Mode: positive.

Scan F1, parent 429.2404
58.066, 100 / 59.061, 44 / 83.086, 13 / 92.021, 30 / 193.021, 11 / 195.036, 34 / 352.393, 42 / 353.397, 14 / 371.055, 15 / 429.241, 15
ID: Low-mass fragments fit 83.086 C6H11+. Formula: undetermined. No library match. RT = 436 s

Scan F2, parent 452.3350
60.082, 21 "C3H10N+" / 61.085, 2 / 73.029, 2 "C3H5O2+" / 89.060, 6 / 92.023, 2 / 133.086, 2 / 146.081, 21 "C6H12NO3+" / 149.024, 5 / 217.018, 5 / 452.335, 100 "C24H47NNaO5+ (precursor)"
ID: Tentative composition C24H47NNaO5+. Another ion of the same compound would help confirm this. Estimated probability 0.67. RT = 454 s

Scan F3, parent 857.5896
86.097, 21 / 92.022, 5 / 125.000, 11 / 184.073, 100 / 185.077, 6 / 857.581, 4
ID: Probably PC 42:9, C50H82NO8P, as [M+H]+. The selected precursor is its M+1 isotope peak. Estimated probability 0.76. RT = 711 s

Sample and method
Sample origin: Homo sapiens
Instrument: Q-Exactive MS
Study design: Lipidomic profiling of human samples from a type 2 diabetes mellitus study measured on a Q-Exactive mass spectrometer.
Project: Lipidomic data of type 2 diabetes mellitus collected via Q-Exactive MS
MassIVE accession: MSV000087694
